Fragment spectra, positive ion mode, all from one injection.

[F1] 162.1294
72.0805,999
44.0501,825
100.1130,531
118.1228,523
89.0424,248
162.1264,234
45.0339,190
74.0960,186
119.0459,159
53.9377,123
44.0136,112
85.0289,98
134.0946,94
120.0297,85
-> Small ions: 74.0960 C4H12N+, 72.0805 C4H10N+, 44.0501 C2H6N+. Formula: undetermined. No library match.

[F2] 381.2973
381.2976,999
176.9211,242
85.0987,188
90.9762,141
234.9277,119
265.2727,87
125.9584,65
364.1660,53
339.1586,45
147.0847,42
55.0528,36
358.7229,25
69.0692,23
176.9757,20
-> Small ions: 69.0692 C5H9+, 55.0528 C4H7+. Formula: undetermined. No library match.

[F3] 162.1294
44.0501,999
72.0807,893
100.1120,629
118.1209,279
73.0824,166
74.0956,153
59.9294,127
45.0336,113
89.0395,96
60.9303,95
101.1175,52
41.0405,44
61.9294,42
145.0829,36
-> Small ions: 100.1120 C6H14N+, 89.0395 C7H5+, 74.0956 C4H12N+, 72.0807 C4H10N+, 44.0501 C2H6N+. Formula: undetermined. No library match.

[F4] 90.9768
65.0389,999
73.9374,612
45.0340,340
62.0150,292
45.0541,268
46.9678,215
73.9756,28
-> Formula: undetermined. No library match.

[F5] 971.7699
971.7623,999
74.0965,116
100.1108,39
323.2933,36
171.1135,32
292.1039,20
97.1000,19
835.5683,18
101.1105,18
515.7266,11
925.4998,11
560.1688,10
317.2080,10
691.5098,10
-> Small ions: 100.1108 C6H14N+, 97.1000 C7H13+, 74.0965 C4H12N+. Formula: undetermined. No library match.

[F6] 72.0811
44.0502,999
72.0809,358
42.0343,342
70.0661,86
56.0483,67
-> Tentative composition C4H10N+.
Annotated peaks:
  72.0809 C4H10N+ precursor
  56.0483 C3H6N+ (loss of CH4)
  44.0502 C2H6N+ (loss of C2H4)
  42.0343 C2H4N+ (loss of C2H6)

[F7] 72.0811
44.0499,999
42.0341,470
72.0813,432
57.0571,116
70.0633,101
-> Tentative composition C4H10N+.
Annotated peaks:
  72.0813 C4H10N+ precursor
  44.0499 C2H6N+ (loss of C2H4)
  42.0341 C2H4N+ (loss of C2H6)

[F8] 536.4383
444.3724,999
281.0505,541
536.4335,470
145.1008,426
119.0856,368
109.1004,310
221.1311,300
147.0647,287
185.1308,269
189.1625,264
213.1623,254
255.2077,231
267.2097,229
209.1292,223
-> Small ions: 145.1008 C11H13+, 119.0856 C9H11+. Formula: undetermined. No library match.

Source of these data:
Source: Homo sapiens
Mass spectrometer: 6545 Q-TOF LC/MS
Dataset: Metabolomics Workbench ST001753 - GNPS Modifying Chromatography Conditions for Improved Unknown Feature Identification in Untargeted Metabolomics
